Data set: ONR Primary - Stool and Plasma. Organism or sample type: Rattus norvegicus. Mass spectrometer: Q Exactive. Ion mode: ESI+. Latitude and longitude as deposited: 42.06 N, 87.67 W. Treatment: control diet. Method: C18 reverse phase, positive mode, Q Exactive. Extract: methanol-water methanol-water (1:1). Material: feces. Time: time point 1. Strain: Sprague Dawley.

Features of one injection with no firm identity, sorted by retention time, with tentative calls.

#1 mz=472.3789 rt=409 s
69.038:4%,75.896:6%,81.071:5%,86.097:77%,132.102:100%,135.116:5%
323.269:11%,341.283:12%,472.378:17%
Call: Candidate ion formulas, none certain: C30H50NO3+ (score 0.59, explains 71%). The first would be C30H49NO3 as [M+H]+. Under C30H50NO3+: main product ions: 341.283 C24H37O+, 135.116 C10H15+, 132.102 C6H14NO2+, 86.097 C5H12N+, 81.071 C6H9+. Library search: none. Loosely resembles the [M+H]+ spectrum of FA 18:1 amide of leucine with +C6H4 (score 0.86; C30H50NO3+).

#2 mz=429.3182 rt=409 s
65.643:2%,77.161:1%,77.803:2%,104.291:2%,110.486:2%,115.037:33% <C3H8NaO3+>
116.333:2%,234.456:2%,381.077:2%,429.318:100% <C22H46NaO6+ (precursor)>
Call: Tentative composition C22H46NaO6+. This scan alone may not settle the call. Estimated probability 0.89.

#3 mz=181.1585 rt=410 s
55.055:37% <C4H7+ (loss of C8H14O)>,56.966:17%,69.070:42% <C5H9+ (loss of C7H12O)>,71.050:17% <C4H7O+ (loss of C8H14)>,81.070:50% <C6H9+ (loss of C6H12O)>,83.086:49% <C6H11+ (loss of C6H10O)>
93.070:30% <C7H9+ (loss of C5H12O)>,95.086:28% <C7H11+ (loss of C5H10O)>,97.065:17% <C6H9O+ (loss of C6H12)>,97.102:29% <C7H13+ (loss of C5H8O)>,107.086:34% <C8H11+ (loss of C4H10O)>,116.972:97%
121.101:50% <C9H13+ (loss of C3H8O)>,123.117:14% <C9H15+ (loss of C3H6O)>,139.988:41%,140.068:73%,163.148:75% <C12H19+ (loss of H2O)>,181.159:100% <C12H21O+ (precursor)>
Call: Composition C12H21O+; not identified further. Estimated probability 1.00.

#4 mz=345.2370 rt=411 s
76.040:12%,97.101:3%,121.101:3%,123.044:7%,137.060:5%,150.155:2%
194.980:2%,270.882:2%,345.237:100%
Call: Small ions: 121.101 C9H13+, 97.101 C7H13+, 76.040 C2H6NO2+. Formula: undetermined. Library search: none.

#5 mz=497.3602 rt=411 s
60.008:6%,69.071:9% <C5H9+>,85.073:7%,95.086:12% <C7H11+>,98.985:83% <H4O4P+>,155.010:100% <C3H8O5P+>
156.014:11%,157.014:18%,173.021:29% <C3H10O6P+>,205.006:8%,367.092:10%,379.859:10%
475.416:9%,497.360:46% <C25H54O7P+ (precursor)>
Call: Tentative composition C25H54O7P+. Estimated probability 0.67.
Possible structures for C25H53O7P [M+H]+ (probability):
11% CCCCCCCCCCCCCCCCCCCCC(O)COCC(O)COP(=O)(O)O (in silico)
3% CCCCCCCCCCCCCCCCCCCCC(O)COP(=O)(O)OCC(O)CO (in silico)
86% other

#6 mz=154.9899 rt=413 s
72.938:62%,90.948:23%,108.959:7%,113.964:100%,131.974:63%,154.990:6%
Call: Likely inorganic or metal-containing ion. Estimated probability 0.80.

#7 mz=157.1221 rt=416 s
55.055:35% <C4H7+ (loss of C5H10O2)>,57.071:14% <C4H9+ (loss of C5H8O2)>,67.055:12% <C5H7+ (loss of C4H10O2)>,69.071:100% <C5H9+ (loss of C4H8O2)>,74.938:11%,79.055:11% <C6H7+ (loss of C3H10O2)>
81.070:46% <C6H9+ (loss of C3H8O2)>,83.050:10% <C5H7O+ (loss of C4H10O)>,93.070:30% <C7H9+ (loss of C2H8O2)>,95.086:28% <C7H11+ (loss of C2H6O2)>,97.065:21% <C6H9O+ (loss of C3H8O)>,97.102:57% <C7H13+ (loss of C2H4O2)>
101.060:5% <C5H9O2+ (loss of C4H8)>,111.117:19% <C8H15+ (loss of CH2O2)>,115.964:28%,121.101:47% <C9H13+ (loss of 2 H2O)>,133.975:12%,139.112:57% <C9H15O+ (loss of H2O)>
Call: Tentatively Delta-nonalactone, CCCCC1CCCC(=O)O1 or a related isomer (C9H16O2, [M+H]+). Estimated probability 0.50.
Possible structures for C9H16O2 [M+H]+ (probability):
28% Delta-nonalactone, CCCCC1CCCC(=O)O1
14% -Nonanolactone, CCCCCC1CCC(=O)O1
5% 3-Methyl-4-octanolide, CCCCC1OC(=O)CC1C
3% 4-Hydroxynonenal, CCCCCC(O)C=CC=O
50% other

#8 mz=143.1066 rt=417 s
55.019:7% <C3H3O+ (loss of C5H12O)>,55.055:86% <C4H7+ (loss of C4H8O2)>,56.966:9%,67.055:6% <C5H7+ (loss of C3H8O2)>,69.034:8% <C4H5O+ (loss of C4H10O)>,69.071:20% <C5H9+ (loss of C3H6O2)>
70.013:5%,79.018:78%,79.055:7% <C6H7+ (loss of C2H8O2)>,81.070:13% <C6H9+ (loss of C2H6O2)>,83.086:68% <C6H11+ (loss of C2H4O2)>,84.960:17%
88.024:79%,97.029:5%,97.102:100% <C7H13+ (loss of CH2O2)>,102.971:5%,107.086:12% <C8H11+ (loss of 2 H2O)>,125.096:32% <C8H13O+ (loss of H2O)>
Call: C8H15O2+; most likely C8H14O2 as [M+H]+. No structure assigned. Estimated probability 0.83.

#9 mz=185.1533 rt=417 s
55.055:37% <C4H7+ (loss of C7H14O2)>,57.071:26% <C4H9+ (loss of C7H12O2)>,67.055:17% <C5H7+ (loss of C6H14O2)>,69.071:93% <C5H9+ (loss of C6H12O2)>,71.086:14% <C5H11+ (loss of C6H10O2)>,81.070:24% <C6H9+ (loss of C5H12O2)>
83.086:94% <C6H11+ (loss of C5H10O2)>,84.960:15%,93.070:40% <C7H9+ (loss of C4H12O2)>,95.086:26% <C7H11+ (loss of C4H10O2)>,97.065:26% <C6H9O+ (loss of C5H12O)>,97.102:33% <C7H13+ (loss of C4H8O2)>
107.086:41% <C8H11+ (loss of C3H10O2)>,109.101:19% <C8H13+ (loss of C3H8O2)>,111.081:26% <C7H11O+ (loss of C4H10O)>,121.101:24% <C9H13+ (loss of C2H8O2)>,149.132:100% <C11H17+ (loss of 2 H2O)>,167.143:40% <C11H19O+ (loss of H2O)>
Call: Likely delta-Undecalactone, CCCCCCC1CCCC(=O)O1 or a close isomer (C11H20O2, [M+H]+). Estimated probability 0.80.
Possible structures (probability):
31% delta-Undecalactone, CCCCCCC1CCCC(=O)O1 as [M+H]+
6% 11-hydroxyundecanoic acid, O=C(O)CCCCCCCCCCO as [M+H-H2O]+
4% CCCCCCC1(C)CCC(=O)O1 as [M+H]+
59% other

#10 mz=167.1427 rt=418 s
55.055:27% <C4H7+ (loss of C7H12O)>,67.055:12% <C5H7+ (loss of C6H12O)>,69.071:55% <C5H9+ (loss of C6H10O)>,81.070:30% <C6H9+ (loss of C5H10O)>,83.050:11% <C5H7O+ (loss of C6H12)>,83.086:51% <C6H11+ (loss of C5H8O)>
84.960:80%,93.070:30% <C7H9+ (loss of C4H10O)>,95.086:24% <C7H11+ (loss of C4H8O)>,97.065:18% <C6H9O+ (loss of C5H10)>,102.971:15%,107.086:28% <C8H11+ (loss of C3H8O)>
109.101:21% <C8H13+ (loss of C3H6O)>,111.081:20% <C7H11O+ (loss of C4H8)>,121.101:23% <C9H13+ (loss of C2H6O)>,123.117:11% <C9H15+ (loss of C2H4O)>,149.132:79% <C11H17+ (loss of H2O)>,167.143:100% <C11H19O+ (precursor)>
Call: Composition C11H19O+; not identified further. Estimated probability 1.00.

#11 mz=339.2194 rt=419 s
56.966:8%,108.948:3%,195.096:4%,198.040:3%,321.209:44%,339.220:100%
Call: Precursor loses H2O to 321.209. Candidate ion formulas, none certain: C19H32ClN2O+ (score 0.13, explains 45%). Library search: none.

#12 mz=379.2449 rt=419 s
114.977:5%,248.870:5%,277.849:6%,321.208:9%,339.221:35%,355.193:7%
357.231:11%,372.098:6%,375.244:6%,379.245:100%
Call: Composition C20H36NaO5+; not identified further. This ion alone may not settle the call.

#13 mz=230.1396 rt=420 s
80.892:5%,87.048:6%,93.984:5%,124.088:12% <C6H10N3+ (loss of C6H6N2)>,148.087:17% <C8H10N3+ (loss of C4H6N2)>,230.140:100% <C12H16N5+ (precursor)>
Call: Tentative composition C12H16N5+. Estimated probability 0.55.

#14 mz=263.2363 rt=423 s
67.055:29% <C5H7+ (loss of C13H24O)>,69.071:12% <C5H9+ (loss of C13H22O)>,71.086:12% <C5H11+ (loss of C13H20O)>,81.070:56% <C6H9+ (loss of C12H22O)>,83.086:15% <C6H11+ (loss of C12H20O)>,93.070:21% <C7H9+ (loss of C11H22O)>
95.086:66% <C7H11+ (loss of C11H20O)>,107.086:20% <C8H11+ (loss of C10H20O)>,109.101:46% <C8H13+ (loss of C10H18O)>,121.101:18% <C9H13+ (loss of C9H18O)>,123.117:23% <C9H15+ (loss of C9H16O)>,133.101:18% <C10H13+ (loss of C8H18O)>
147.117:13% <C11H15+ (loss of C7H16O)>,149.132:17% <C11H17+ (loss of C7H14O)>,163.148:13% <C12H19+ (loss of C6H12O)>,175.148:15% <C13H19+ (loss of C5H12O)>,245.226:61% <C18H29+ (loss of H2O)>,263.236:100% <C18H31O+ (precursor)>
Call: Composition C18H31O+; not identified further. Estimated probability 1.00.

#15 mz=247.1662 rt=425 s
83.086:4% <C6H11+ (loss of C6H8N6)>,92.986:4%,95.086:9% <C7H11+ (loss of C5H8N6)>,96.089:5%,107.086:7% <C8H11+ (loss of C4H8N6)>,119.085:7%
124.087:100% <C6H10N3+ (loss of C6H9N3)>,133.101:8%,135.116:7%,165.114:5% <C8H13N4+ (loss of C4H6N2)>,229.195:29%
Call: Composition C12H19N6+; not identified further. This scan alone may not settle the call. Estimated probability 0.96.

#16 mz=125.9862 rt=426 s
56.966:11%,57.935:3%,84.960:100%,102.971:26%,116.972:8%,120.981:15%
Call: Likely inorganic or metal-containing ion. Estimated probability 0.80.

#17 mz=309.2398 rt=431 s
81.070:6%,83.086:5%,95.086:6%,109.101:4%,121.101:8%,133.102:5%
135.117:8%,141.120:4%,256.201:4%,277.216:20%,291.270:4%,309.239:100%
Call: Small ions: 109.101 C8H13+, 95.086 C7H11+, 83.086 C6H11+, 81.070 C6H9+. Formula: undetermined. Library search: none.

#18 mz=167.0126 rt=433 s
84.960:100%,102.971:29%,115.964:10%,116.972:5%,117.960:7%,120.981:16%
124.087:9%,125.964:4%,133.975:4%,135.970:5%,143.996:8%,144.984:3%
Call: Likely inorganic or metal-containing ion. Estimated probability 0.80.

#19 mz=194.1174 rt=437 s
58.022:2%,58.066:16% <C3H8N+ (loss of C8H8O2)>,95.086:2% <C7H11+ (loss of C4H5NO2)>,111.968:3%,112.967:5%,116.968:3%
126.120:2%,135.044:54% <C8H7O2+ (loss of C3H9N)>,136.047:3%,194.117:100% <C11H16NO2+ (precursor)>
Call: Tentatively (4-carboxyphenyl)methyl-trimethylazanium, C[N+](C)(C)Cc1ccc(C(=O)O)cc1 (C11H16NO2, [M]+). Estimated probability 0.56.
Possible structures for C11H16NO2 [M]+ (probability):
56% (4-carboxyphenyl)methyl-trimethylazanium, C[N+](C)(C)Cc1ccc(C(=O)O)cc1
6% (3-carboxyphenyl)methyl-trimethylazanium, C[N+](C)(C)Cc1cccc(C(=O)O)c1
38% other

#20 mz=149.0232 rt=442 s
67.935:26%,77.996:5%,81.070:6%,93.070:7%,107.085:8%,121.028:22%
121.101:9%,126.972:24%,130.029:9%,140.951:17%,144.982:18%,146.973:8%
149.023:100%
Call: Composition C8H5O3+; not identified further. This scan alone may not settle the call.

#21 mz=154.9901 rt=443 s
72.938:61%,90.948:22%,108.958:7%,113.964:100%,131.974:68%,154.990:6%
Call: Likely inorganic or metal-containing ion. Estimated probability 0.80.

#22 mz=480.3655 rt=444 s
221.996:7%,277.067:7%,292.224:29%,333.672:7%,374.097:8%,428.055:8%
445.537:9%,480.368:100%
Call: Tentative composition C26H51NNaO5+. This scan alone may not settle the call.

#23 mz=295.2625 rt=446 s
55.055:34% <C4H7+>,67.055:50% <C5H7+>,69.071:70% <C5H9+>,81.070:68% <C6H9+>,83.086:79% <C6H11+>,95.086:87% <C7H11+>
97.102:80% <C7H13+ (loss of C12H22O2)>,107.086:35% <C8H11+ (loss of C11H24O2)>,109.101:57% <C8H13+ (loss of C11H22O2)>,111.117:34% <C8H15+ (loss of C11H20O2)>,121.101:51% <C9H13+ (loss of C10H22O2)>,123.117:34% <C9H15+ (loss of C10H20O2)>
133.101:33% <C10H13+ (loss of C9H22O2)>,135.117:34% <C10H15+ (loss of C9H20O2)>,149.132:47% <C11H17+ (loss of C8H18O2)>,163.148:32% <C12H19+ (loss of C7H16O2)>,245.226:100% <C18H29+ (loss of CH6O2)>,263.237:95% <C18H31O+ (loss of CH4O)>
Call: Tentatively the lipid FA 18:1;O methyl ester (C19H36O3, [M+H-H2O]+). Estimated probability 0.66.

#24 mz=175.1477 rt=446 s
81.071:14% <C6H9+ (loss of C7H10)>,92.900:11%,93.070:15% <C7H9+ (loss of C6H10)>,95.086:12% <C7H11+ (loss of C6H8)>,105.070:14% <C8H9+ (loss of C5H10)>,107.086:10% <C8H11+ (loss of C5H8)>
110.142:7%,119.086:22% <C9H11+ (loss of C4H8)>,133.101:33% <C10H13+ (loss of C3H6)>,133.929:10%,147.116:18% <C11H15+ (loss of C2H4)>,151.939:57%
164.850:5%,169.951:11%,170.139:6%,175.148:100% <C13H19+ (precursor)>
Call: Composition C13H19+; not identified further. Estimated probability 1.00.

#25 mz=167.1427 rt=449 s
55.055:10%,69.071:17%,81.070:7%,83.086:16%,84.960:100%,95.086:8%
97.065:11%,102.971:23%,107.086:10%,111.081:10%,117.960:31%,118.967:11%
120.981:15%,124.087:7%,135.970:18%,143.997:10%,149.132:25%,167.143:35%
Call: Composition C11H19O+; not identified further. Some main peaks are unassigned, so the spectrum may be mixed.
